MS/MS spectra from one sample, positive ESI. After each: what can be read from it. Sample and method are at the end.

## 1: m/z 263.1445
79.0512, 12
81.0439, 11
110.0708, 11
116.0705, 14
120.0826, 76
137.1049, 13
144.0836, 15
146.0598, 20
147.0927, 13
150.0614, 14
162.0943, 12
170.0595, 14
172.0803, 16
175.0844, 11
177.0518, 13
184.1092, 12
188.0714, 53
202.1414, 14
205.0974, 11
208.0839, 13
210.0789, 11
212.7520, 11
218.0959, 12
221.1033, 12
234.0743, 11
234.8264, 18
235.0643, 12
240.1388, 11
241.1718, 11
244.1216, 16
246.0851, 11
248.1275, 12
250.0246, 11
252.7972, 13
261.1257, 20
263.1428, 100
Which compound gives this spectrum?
Best ion formula, uncertain: C11H23N2O3S+. This scan alone may not settle the call. Elutes at 2.1 min.

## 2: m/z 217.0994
86.0959, 6
91.0553, 3
101.0608, 3
116.0717, 2
129.0701, 3
130.0681, 3
132.0801, 6 <C9H10N+ (C3H3NO2 lost)>
133.0924, 4
135.1127, 3
144.0832, 100 <C10H10N+ (C2H3NO2 lost)>
145.0875, 11
152.1237, 3
154.0683, 3
158.1232, 3
160.9783, 3
162.0500, 3
167.0459, 3
171.0847, 3
172.0851, 3
173.1028, 4
174.0914, 3
185.1174, 3
186.1200, 2
187.1105, 3
194.0815, 2
195.1099, 3
196.1049, 4
198.0586, 3
198.0857, 3
198.1376, 3
201.0343, 4
201.0831, 3
202.1435, 5
209.1013, 3
211.0430, 3
217.0994, 83 <C12H13N2O2+ precursor>
Annotation?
Best ion formula, uncertain: C12H13N2O2+. (p = 0.68). Elutes at 2.1 min.

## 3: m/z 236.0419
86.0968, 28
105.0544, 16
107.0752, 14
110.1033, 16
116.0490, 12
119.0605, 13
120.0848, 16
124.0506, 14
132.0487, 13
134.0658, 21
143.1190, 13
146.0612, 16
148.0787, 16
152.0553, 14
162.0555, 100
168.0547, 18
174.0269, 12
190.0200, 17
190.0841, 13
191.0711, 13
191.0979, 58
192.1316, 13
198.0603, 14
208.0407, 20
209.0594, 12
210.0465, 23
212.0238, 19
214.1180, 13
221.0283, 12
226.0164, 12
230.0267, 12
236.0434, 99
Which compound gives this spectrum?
By mass alone: 105.0544 C4H9O3+. Elutes at 2.1 min.

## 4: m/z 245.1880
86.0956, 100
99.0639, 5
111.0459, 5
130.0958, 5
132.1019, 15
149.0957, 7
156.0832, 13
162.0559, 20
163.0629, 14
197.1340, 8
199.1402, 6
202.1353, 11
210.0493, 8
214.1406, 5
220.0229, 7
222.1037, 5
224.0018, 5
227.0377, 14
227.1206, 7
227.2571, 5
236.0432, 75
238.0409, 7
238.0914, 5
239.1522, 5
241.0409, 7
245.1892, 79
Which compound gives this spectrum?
The ion is C12H25N2O3+. This scan alone may not settle the call. Elutes at 2.2 min.

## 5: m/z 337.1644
86.0369, 12
86.0968, 7 <C5H12N+>
126.0925, 7 <C7H12NO+>
127.0376, 7
129.1045, 13 <C6H13N2O+>
130.0659, 6 <C9H8N+>
130.0864, 8 <C6H12NO2+>
134.0979, 6 <C9H12N+>
150.0699, 8
153.0723, 6
162.0584, 6
174.0575, 6 <C10H8NO2+>
178.1323, 6
181.0985, 8 <C9H13N2O2+>
191.0866, 9
194.0826, 6 <C10H12NO3+>
206.1193, 9
221.1310, 6 <C12H17N2O2+>
234.1254, 100 <C12H16N3O2+>
235.1315, 21
248.0966, 6 <C14H10N5+ (H11NO4 lost)>
252.1365, 32 <C12H18N3O3+ (C2H3N3O lost)>
260.1083, 7
278.1127, 7 <C13H16N3O4+ (CH5N3 lost)>
282.0398, 7
291.1767, 6
318.1164, 7
318.1589, 7
318.2262, 6
319.1546, 12 <C14H19N6O3+ (H2O lost)>
319.2052, 10
320.1167, 6
322.1853, 6
328.6714, 6
335.1650, 16
337.1671, 25 <C14H21N6O4+ precursor>
Which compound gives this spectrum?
Best ion formula, uncertain: C14H21N6O4+. Another ion of the same compound would help confirm this. (p = 0.52). Elutes at 2.2 min.

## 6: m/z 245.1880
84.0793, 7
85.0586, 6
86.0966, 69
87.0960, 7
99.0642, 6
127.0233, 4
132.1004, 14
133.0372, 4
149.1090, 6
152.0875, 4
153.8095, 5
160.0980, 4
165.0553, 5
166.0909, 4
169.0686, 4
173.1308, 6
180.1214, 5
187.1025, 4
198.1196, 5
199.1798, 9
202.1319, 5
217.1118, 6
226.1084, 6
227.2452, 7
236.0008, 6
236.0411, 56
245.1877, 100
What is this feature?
Tentatively H-Leu-Ile-OH, CCC(C)C(NC(=O)C(N)CC(C)C)C(=O)O or a related isomer (C12H24N2O3, [M+H]+). Elutes at 2.2 min.

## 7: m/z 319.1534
84.0803, 12 <C5H10N+>
86.0967, 27 <C5H12N+>
116.0681, 25
120.0801, 9 <C8H10N+>
132.0833, 11 <C9H10N+>
132.1027, 9 <C6H14NO2+>
159.0803, 8
164.0695, 10
172.1520, 9
173.1336, 12
174.1372, 9
187.0704, 12
189.1246, 11
213.1049, 9
231.0784, 25 <C12H11N2O3+ (C2H8N4 lost)>
233.1431, 9 <C12H17N4O+ (C2H2N2O2 lost)>
239.1519, 8
259.1187, 13 <C13H15N4O2+ (CH4N2O lost)>
273.1609, 9
275.1651, 28 <C13H19N6O+ (CO2 lost)>
276.1759, 11
277.1309, 92 <C13H17N4O3+ (CH2N2 lost)>
278.1355, 14
284.1149, 9 <C14H14N5O2+ (H2O + NH3 lost)>
286.1408, 9
299.1773, 15
301.1402, 9 <C14H17N6O2+ (H2O lost)>
302.1290, 16 <C14H16N5O3+ (NH3 lost)>
302.1652, 9
303.1345, 9
308.1838, 28
309.1523, 13
317.1121, 8
317.1595, 13
317.2097, 9
319.1510, 100 <C14H19N6O3+ precursor>
Which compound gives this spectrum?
Best ion formula, uncertain: C14H19N6O3+. This scan alone may not settle the call. (p = 0.74). Elutes at 2.2 min.

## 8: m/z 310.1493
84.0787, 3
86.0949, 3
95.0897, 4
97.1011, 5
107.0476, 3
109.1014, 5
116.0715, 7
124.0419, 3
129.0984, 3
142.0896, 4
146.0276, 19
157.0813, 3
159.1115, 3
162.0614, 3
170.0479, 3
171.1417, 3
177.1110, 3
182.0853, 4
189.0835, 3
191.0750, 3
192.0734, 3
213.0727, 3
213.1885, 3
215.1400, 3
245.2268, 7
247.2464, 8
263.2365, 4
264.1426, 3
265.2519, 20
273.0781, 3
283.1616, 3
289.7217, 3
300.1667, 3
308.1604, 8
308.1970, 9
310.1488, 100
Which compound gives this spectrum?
Neutral losses: CH2O2 to 264.1426. By mass alone: 116.0715 C5H10NO2+, 97.1011 C7H13+. Elutes at 2.2 min.

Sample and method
Species: Mus musculus
MS platform: maXis
Genotype: Cd8a knockout
Time: 11 months
Extract: ethanol-water (9:1)
Strain: C57Bl/6
Treatment: normal chow diet
Method: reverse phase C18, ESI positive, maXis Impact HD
Antibiotics: none
Health: CD8KO
Material: feces
Data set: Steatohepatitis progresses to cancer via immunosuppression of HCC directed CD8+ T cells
